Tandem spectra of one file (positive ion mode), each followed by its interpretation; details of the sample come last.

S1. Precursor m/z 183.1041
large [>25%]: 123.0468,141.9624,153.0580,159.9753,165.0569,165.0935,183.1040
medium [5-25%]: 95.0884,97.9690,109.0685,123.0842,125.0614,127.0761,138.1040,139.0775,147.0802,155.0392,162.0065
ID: Ion formula C10H15O3+; adduct and structure open. This scan alone may not settle the call. Much of the strong signal is not assigned to this ion. Retention 2.0 min.

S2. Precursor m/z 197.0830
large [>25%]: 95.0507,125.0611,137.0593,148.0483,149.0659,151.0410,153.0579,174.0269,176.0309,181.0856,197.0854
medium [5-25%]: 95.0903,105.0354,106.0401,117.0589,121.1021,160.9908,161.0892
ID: Mass differences fit C2H6O to 151.0410. Formula candidates: C10H13O4+, score 0.81. Top candidate: [M+H]+ of C10H12O4. If C10H13O4+: assigned ions: 151.0410 C8H7O3+, 137.0593 C8H9O2+, 125.0611 C7H9O2+, 105.0354 C7H5O+, 95.0507 C6H7O+. Retention 2.0 min.

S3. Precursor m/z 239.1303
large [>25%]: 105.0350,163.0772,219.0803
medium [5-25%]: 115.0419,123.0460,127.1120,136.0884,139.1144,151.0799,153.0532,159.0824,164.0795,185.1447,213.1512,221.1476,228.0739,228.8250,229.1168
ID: Ion formula probably C13H19O4+. This scan alone may not settle the call. Much of the strong signal is not assigned to this ion. Retention 2.0 min.

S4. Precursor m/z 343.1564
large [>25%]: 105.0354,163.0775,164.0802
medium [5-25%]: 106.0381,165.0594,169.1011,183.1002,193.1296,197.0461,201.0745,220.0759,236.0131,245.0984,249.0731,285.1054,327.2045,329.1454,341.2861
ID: Likely Di(propylene glycol) dibenzoate, CC(COCC(C)OC(=O)c1ccccc1)OC(=O)c1ccccc1 or a close isomer (C20H22O5, [M+H]+). Retention 2.0 min.
Possible structures for C20H22O5 [M+H]+ (probability): Di(propylene glycol) dibenzoate, CC(COCC(C)OC(=O)c1ccccc1)OC(=O)c1ccccc1: 0.43; 3-(3-benzoyloxypropoxy)propyl benzoate, O=C(OCCCOCCCOC(=O)c1ccccc1)c1ccccc1: 0.08; 2-(2-benzoyloxypropoxy)propyl benzoate, CC(COC(=O)c1ccccc1)OCC(C)OC(=O)c1ccccc1: 0.07; 3-(2-benzoyloxypropoxy)propyl benzoate, CC(COCCCOC(=O)c1ccccc1)OC(=O)c1ccccc1: 0.04; none of these: 0.38
Peak assignments: m/z 245.0984 C18H13O+; m/z 197.0461 C9H9O5+; m/z 169.1011 C13H13+; m/z 163.0775 C10H11O2+; m/z 105.0354 C7H5O+

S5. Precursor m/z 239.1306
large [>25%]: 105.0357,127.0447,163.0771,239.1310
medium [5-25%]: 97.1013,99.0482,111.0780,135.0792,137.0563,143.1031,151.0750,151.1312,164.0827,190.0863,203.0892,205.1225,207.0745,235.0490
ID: Ion formula probably C13H19O4+. This scan alone may not settle the call. Retention 2.1 min.

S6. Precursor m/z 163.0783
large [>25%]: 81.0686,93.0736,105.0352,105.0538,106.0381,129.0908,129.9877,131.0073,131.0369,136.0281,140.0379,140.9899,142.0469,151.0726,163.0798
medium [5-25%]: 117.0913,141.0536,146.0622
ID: Mass differences fit H2S to 129.0908. Retention 2.0 min.

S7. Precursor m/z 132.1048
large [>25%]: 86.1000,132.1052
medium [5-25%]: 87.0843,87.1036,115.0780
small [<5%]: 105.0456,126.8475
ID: Mass differences fit NH3 to 115.0780, CH3NO to 87.0843, CH2O2 to 86.1000. Small ions: 115.0780 C6H11O2+. Retention 2.1 min.

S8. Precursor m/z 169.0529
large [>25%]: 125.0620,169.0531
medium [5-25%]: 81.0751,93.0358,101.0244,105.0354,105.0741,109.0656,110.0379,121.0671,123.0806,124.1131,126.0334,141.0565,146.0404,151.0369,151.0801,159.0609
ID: Mass differences fit CO2 to 125.0620. Retention 1.9 min.

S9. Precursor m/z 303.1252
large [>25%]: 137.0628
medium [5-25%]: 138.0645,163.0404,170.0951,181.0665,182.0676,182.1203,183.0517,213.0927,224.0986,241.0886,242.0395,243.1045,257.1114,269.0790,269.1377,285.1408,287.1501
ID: Ion formula probably C17H19O5+. Much of the strong signal is not assigned to this ion. Retention 2.1 min.

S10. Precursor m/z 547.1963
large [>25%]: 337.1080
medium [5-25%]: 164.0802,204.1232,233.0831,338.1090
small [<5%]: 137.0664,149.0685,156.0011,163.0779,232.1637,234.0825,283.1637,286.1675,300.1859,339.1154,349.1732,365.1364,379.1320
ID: Formula candidates: C26H31N2O11+, score 0.12. Retention 2.0 min.

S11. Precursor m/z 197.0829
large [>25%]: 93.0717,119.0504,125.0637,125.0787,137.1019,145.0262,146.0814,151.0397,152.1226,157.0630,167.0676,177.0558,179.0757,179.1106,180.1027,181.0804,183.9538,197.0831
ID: Ion formula probably C10H13O4+. Much of the strong signal is not assigned to this ion. Retention 2.0 min.

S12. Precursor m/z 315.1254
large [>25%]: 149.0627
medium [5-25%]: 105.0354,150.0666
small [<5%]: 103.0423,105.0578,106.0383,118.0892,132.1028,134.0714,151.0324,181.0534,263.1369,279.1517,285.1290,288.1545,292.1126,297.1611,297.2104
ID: [M+H]+ of C18H18O5; best candidate, uncertain: Diethylene glycol dibenzoate, O=C(OCCOCCOC(=O)c1ccccc1)c1ccccc1. This scan alone may not settle the call. Retention 2.0 min.
Possible structures for C18H18O5 [M+H]+ (probability): Diethylene glycol dibenzoate, O=C(OCCOCCOC(=O)c1ccccc1)c1ccccc1: 0.56; none of these: 0.44
Peak assignments: m/z 149.0627 C9H9O2+; m/z 105.0354 C7H5O+

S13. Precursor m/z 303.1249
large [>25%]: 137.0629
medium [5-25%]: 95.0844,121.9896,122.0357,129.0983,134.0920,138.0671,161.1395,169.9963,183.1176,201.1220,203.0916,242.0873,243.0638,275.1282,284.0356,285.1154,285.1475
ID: Ion formula probably C17H19O5+. Much of the strong signal is not assigned to this ion. Retention 1.9 min.

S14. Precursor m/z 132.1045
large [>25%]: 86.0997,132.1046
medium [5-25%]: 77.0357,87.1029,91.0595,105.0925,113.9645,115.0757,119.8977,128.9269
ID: Mass differences fit HCN to 105.0925, CH2O2 to 86.0997. Small ions: 105.0925 C5H13O2+. Retention 2.1 min.

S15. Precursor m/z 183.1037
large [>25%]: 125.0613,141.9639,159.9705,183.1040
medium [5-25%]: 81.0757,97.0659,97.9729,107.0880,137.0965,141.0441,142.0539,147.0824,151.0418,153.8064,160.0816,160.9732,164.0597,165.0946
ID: Ion formula probably C10H15O3+. Much of the strong signal is not assigned to this ion. Retention 2.0 min.

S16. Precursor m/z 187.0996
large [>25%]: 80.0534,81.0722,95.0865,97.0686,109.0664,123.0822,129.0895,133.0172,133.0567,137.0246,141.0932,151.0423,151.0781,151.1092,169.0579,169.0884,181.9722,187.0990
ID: Ion formula C9H15O4+; adduct and structure open. This scan alone may not settle the call. Retention 2.0 min.

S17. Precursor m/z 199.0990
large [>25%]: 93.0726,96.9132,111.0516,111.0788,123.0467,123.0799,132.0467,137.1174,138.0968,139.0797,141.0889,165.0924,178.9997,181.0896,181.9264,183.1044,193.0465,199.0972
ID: Ion formula probably C10H15O4+. This scan alone may not settle the call. Much of the strong signal is not assigned to this ion. Retention 1.9 min.

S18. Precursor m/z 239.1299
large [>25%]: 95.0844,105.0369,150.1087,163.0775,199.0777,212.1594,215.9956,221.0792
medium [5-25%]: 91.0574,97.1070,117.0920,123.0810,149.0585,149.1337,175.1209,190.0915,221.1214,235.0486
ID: Ion formula probably C13H19O4+. Much of the strong signal is not assigned to this ion. Retention 1.9 min.

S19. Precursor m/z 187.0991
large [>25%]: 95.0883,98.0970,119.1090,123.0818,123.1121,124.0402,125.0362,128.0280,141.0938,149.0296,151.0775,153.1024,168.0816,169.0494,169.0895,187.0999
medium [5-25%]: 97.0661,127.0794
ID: Ion formula probably C9H15O4+. Much of the strong signal is not assigned to this ion. Retention 2.0 min.

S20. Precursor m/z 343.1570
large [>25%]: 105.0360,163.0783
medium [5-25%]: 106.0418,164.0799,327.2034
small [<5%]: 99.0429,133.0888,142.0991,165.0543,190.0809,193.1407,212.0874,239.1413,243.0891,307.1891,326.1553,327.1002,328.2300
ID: [M+H]+ of C20H22O5; best candidate, uncertain: Di(propylene glycol) dibenzoate, CC(COCC(C)OC(=O)c1ccccc1)OC(=O)c1ccccc1. Retention 2.0 min.
Possible structures for C20H22O5 [M+H]+ (probability): Di(propylene glycol) dibenzoate, CC(COCC(C)OC(=O)c1ccccc1)OC(=O)c1ccccc1: 0.54; 2-(2-benzoyloxypropoxy)propyl benzoate, CC(COC(=O)c1ccccc1)OCC(C)OC(=O)c1ccccc1: 0.07; 3-(3-benzoyloxypropoxy)propyl benzoate, O=C(OCCCOCCCOC(=O)c1ccccc1)c1ccccc1: 0.07; none of these: 0.32
Peak assignments: m/z 165.0543 C9H9O3+; m/z 163.0783 C10H11O2+; m/z 105.0360 C7H5O+

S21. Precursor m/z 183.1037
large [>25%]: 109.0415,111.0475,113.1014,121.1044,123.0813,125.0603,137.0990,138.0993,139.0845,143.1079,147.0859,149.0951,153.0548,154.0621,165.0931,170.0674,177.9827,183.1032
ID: Ion formula probably C10H15O3+. Retention 2.1 min.

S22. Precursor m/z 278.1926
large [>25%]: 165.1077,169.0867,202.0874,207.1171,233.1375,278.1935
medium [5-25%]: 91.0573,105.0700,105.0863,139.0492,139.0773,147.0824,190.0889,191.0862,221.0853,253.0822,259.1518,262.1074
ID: Ion formula probably C20H24N+. Much of the strong signal is not assigned to this ion. Retention 1.9 min.

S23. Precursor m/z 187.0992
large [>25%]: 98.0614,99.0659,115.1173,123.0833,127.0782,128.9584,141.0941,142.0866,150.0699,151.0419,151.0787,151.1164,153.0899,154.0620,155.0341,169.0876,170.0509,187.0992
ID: Ion formula C9H15O4+; adduct and structure open. This scan alone may not settle the call. Much of the strong signal is not assigned to this ion. Retention 2.0 min.

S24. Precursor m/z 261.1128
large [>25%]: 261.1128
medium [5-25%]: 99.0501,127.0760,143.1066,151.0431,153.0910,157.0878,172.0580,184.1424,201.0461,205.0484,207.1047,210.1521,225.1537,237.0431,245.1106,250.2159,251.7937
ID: Ion formula probably C13H18NaO4+. Another ion of the same compound would help confirm this. Much of the strong signal is not assigned to this ion. Retention 1.9 min.

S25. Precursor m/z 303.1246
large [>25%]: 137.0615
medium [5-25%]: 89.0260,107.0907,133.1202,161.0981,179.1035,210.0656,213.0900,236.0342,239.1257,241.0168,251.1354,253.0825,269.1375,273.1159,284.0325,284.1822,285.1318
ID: Ion formula probably C17H19O5+. Retention 1.9 min.

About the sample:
Organism: Homo sapiens
Acquired on: maXis
Preparation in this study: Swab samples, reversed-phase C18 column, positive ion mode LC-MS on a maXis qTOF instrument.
Material: skin swab, foot
Method: C18 column, positive mode, maXis
Project: Surferbiome Morocco
Keywords: surferbiome, americangut
MassIVE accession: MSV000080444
